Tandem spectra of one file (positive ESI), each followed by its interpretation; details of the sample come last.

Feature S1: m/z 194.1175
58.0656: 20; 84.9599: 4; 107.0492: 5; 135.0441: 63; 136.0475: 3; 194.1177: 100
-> Tentatively (4-carboxyphenyl)methyl-trimethylazanium, C[N+](C)(C)Cc1ccc(C(=O)O)cc1 (C11H16NO2, [M]+). RT = 5.3 min.
Structure candidates for C11H16NO2 [M]+, most likely first: (4-carboxyphenyl)methyl-trimethylazanium, C[N+](C)(C)Cc1ccc(C(=O)O)cc1 (58%); (3-carboxyphenyl)methyl-trimethylazanium, C[N+](C)(C)Cc1cccc(C(=O)O)c1 (6%); something else (36%)
Peak assignments: 58.0656 C3H8N+; 107.0492 C7H7O+ (loss of C4H9NO); 135.0441 C8H7O2+ (loss of C3H9N); 194.1177 precursor

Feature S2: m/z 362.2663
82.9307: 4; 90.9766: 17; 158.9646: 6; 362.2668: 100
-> Composition C20H37NNaO3+; not identified further. Another ion of the same compound would help confirm this. RT = 6.4 min

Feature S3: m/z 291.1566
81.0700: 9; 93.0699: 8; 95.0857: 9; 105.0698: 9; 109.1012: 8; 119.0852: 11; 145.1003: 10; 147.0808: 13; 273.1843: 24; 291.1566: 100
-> Ion C15H24NaO4+, likely [M+Na]+ of C15H24O4; structure open. RT = 4.9 min.
Peak assignments: 81.0700 C6H9+; 93.0699 C7H9+; 95.0857 C7H11+; 105.0698 C8H9+; 109.1012 C8H13+; 119.0852 C9H11+; 145.1003 C11H13+; 147.0808 C10H11O+; 291.1566 precursor

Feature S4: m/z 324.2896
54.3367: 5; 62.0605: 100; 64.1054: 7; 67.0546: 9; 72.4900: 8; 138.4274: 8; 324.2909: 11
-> Probably NAE 18:2, C20H37NO2, as [M+H]+. RT = 6.9 min.
Peak assignments: 62.0605 C2H8NO+; 67.0546 C5H7+; 324.2909 precursor

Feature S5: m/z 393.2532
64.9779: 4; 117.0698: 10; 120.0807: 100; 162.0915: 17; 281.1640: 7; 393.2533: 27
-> Ion C25H33N2O2+, likely [M+H]+ of C25H32N2O2; structure open. RT = 5.5 min.
Peak assignments: 117.0698 C9H9+; 120.0807 C8H10N+; 162.0915 C10H12NO+; 281.1640 C18H21N2O+; 393.2533 precursor

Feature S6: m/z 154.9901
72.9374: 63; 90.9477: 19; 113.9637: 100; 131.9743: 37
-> Reads as inorganic or metal-containing ion. RT = 6.9 min

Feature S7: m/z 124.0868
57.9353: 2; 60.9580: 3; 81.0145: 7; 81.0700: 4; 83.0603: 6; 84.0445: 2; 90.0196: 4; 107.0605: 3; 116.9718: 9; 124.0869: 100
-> Composition C6H10N3+; not identified further. RT = 7.2 min

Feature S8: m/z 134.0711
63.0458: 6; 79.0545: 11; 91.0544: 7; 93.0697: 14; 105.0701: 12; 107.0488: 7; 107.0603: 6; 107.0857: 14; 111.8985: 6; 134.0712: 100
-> Ion C7H8N3+, likely [M+H]+ of C7H7N3; structure open. RT = 7.0 min

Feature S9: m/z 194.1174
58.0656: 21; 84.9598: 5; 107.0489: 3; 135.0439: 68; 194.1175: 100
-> Tentatively (4-carboxyphenyl)methyl-trimethylazanium, C[N+](C)(C)Cc1ccc(C(=O)O)cc1 (C11H16NO2, [M]+). RT = 5.8 min.
Structure candidates for C11H16NO2 [M]+, most likely first: (4-carboxyphenyl)methyl-trimethylazanium, C[N+](C)(C)Cc1ccc(C(=O)O)cc1 (57%); (3-carboxyphenyl)methyl-trimethylazanium, C[N+](C)(C)Cc1cccc(C(=O)O)c1 (6%); something else (37%)
Peak assignments: 58.0656 C3H8N+; 107.0489 C7H7O+ (loss of C4H9NO); 135.0439 C8H7O2+ (loss of C3H9N); 194.1175 precursor

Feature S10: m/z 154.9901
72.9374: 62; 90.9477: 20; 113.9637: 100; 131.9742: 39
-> Reads as inorganic or metal-containing ion. RT = 6.4 min

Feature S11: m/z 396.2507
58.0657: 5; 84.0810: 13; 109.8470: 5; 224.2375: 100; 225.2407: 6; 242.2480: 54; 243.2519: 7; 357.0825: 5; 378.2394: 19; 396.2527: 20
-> Ion C18H39NO6P+, likely [M+H]+ of C18H38NO6P; structure open. RT = 5.4 min.
Peak assignments: 58.0657 C3H8N+; 84.0810 C5H10N+; 224.2375 C15H30N+; 242.2480 C15H32NO+; 378.2394 C18H37NO5P+ (loss of H2O); 396.2527 precursor

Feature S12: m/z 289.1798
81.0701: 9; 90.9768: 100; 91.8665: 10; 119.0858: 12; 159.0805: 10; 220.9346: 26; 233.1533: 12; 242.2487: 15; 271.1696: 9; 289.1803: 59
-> Composition C18H25O3+; not identified further. A better scan would help confirm this. Some main peaks are unassigned, so the spectrum may be mixed. RT = 5.1 min

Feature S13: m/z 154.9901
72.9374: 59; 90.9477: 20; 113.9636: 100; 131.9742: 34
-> Reads as inorganic or metal-containing ion. RT = 5.3 min

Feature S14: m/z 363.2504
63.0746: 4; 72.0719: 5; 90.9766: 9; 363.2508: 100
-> Composition C20H36NaO4+; not identified further. A better scan would help confirm this. RT = 5.3 min

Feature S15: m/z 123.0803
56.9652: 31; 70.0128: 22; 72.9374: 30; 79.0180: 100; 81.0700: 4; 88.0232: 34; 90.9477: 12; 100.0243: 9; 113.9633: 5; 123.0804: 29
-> Ion C8H11O+, likely [M+H]+ of C8H10O; structure open. RT = 5.8 min

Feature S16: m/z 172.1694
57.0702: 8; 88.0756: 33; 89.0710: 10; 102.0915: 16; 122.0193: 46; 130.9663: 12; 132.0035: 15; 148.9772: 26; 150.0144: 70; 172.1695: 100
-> Ion C10H22NO+, likely [M+H]+ of C10H21NO; structure open. Some main peaks are unassigned, so the spectrum may be mixed. RT = 5.1 min

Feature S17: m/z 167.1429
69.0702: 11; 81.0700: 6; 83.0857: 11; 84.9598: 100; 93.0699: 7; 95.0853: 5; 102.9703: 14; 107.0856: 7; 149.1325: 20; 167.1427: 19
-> Composition C11H19O+; not identified further. Some main peaks are unassigned, so the spectrum may be mixed. RT = 5.4 min

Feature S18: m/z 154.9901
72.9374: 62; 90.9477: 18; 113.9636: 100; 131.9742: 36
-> Reads as inorganic or metal-containing ion. RT = 5.8 min

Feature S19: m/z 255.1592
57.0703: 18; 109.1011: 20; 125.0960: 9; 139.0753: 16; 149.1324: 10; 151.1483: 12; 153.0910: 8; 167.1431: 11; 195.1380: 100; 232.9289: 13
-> Ion C14H23O4+, likely [M+H]+ of C14H22O4; structure open. RT = 4.7 min.
Peak assignments: 57.0703 C4H9+; 109.1011 C8H13+; 125.0960 C8H13O+; 139.0753 C8H11O2+; 149.1324 C11H17+; 151.1483 C11H19+; 153.0910 C9H13O2+; 167.1431 C11H19O+ (loss of C3H4O3); 195.1380 C12H19O2+ (loss of C2H4O2)

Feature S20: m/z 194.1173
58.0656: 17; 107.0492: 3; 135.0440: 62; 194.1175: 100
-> Tentatively (4-carboxyphenyl)methyl-trimethylazanium, C[N+](C)(C)Cc1ccc(C(=O)O)cc1 (C11H16NO2, [M]+). RT = 6.8 min.
Structure candidates for C11H16NO2 [M]+, most likely first: (4-carboxyphenyl)methyl-trimethylazanium, C[N+](C)(C)Cc1ccc(C(=O)O)cc1 (57%); (3-carboxyphenyl)methyl-trimethylazanium, C[N+](C)(C)Cc1cccc(C(=O)O)c1 (6%); something else (37%)
Peak assignments: 58.0656 C3H8N+; 107.0492 C7H7O+ (loss of C4H9NO); 135.0440 C8H7O2+ (loss of C3H9N); 194.1175 precursor

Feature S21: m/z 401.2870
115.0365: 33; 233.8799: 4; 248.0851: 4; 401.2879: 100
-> Ion C20H42NaO6+, likely [M+Na]+ of C20H42O6; structure open. A better scan would help confirm this. RT = 6.0 min.
Peak assignments: 115.0365 C3H8NaO3+; 401.2879 precursor

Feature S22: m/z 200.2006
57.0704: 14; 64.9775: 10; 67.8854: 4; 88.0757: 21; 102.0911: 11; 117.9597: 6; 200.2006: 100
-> Likely Dodecanamide, CCCCCCCCCCCC(N)=O or a close isomer (C12H25NO, [M+H]+). RT = 5.9 min.
Structure candidates for C12H25NO [M+H]+, most likely first: Dodecanamide, CCCCCCCCCCCC(N)=O (78%); something else (22%)
Peak assignments: 57.0704 C4H9+; 88.0757 C4H10NO+; 102.0911 C5H12NO+ (loss of C7H14); 200.2006 precursor

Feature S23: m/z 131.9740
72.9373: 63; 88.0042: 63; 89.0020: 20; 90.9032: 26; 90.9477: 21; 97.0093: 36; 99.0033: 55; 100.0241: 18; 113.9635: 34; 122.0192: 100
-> Reads as inorganic or metal-containing ion. RT = 5.7 min

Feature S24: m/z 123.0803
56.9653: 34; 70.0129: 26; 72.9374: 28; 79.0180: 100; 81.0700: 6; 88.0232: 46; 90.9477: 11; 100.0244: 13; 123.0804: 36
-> Ion C8H11O+, likely [M+H]+ of C8H10O; structure open. Some main peaks are unassigned, so the spectrum may be mixed. RT = 5.3 min

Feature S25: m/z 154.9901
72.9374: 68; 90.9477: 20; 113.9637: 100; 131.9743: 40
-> Reads as inorganic or metal-containing ion. RT = 4.8 min

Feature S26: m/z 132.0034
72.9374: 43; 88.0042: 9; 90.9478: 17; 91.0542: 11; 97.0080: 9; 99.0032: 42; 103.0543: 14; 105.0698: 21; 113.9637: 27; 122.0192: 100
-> Formula: undetermined. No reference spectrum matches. RT = 4.6 min

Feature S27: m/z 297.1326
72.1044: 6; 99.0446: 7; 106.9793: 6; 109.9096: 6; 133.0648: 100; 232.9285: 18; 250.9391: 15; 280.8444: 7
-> Ion C15H21O6+, likely [M+H]+ of C15H20O6; structure open. RT = 5.3 min.
Peak assignments: 99.0446 C5H7O2+; 133.0648 C9H9O+

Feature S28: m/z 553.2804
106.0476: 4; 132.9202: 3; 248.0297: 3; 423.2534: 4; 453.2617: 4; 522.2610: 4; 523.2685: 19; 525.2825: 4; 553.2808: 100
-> Tentative formulas, best first: C27H46NaO8S+ (68% of fragment height). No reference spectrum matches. RT = 6.6 min

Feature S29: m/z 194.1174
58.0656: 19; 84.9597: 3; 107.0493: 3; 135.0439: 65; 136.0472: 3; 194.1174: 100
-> Tentatively (4-carboxyphenyl)methyl-trimethylazanium, C[N+](C)(C)Cc1ccc(C(=O)O)cc1 (C11H16NO2, [M]+). RT = 6.3 min.
Structure candidates for C11H16NO2 [M]+, most likely first: (4-carboxyphenyl)methyl-trimethylazanium, C[N+](C)(C)Cc1ccc(C(=O)O)cc1 (58%); (3-carboxyphenyl)methyl-trimethylazanium, C[N+](C)(C)Cc1cccc(C(=O)O)c1 (6%); something else (36%)
Peak assignments: 58.0656 C3H8N+; 107.0493 C7H7O+ (loss of C4H9NO); 135.0439 C8H7O2+ (loss of C3H9N); 194.1174 precursor

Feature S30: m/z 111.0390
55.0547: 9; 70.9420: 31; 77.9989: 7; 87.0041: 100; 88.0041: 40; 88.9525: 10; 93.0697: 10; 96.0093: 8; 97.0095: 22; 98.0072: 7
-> Formula: undetermined. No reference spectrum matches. RT = 6.0 min

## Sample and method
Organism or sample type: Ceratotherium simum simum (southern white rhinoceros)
Instrument: Q Exactive
Study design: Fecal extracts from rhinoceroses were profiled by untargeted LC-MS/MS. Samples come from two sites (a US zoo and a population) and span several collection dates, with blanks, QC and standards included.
Sex: female
Latitude and longitude as deposited: 32.88 N, 117.23 W
Method: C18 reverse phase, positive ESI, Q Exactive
Extract: methanol-water (1:1)
Material: feces
Setting: zoo
Health: healthy
Title: SD Zoo - Rhino fecal samples 2019
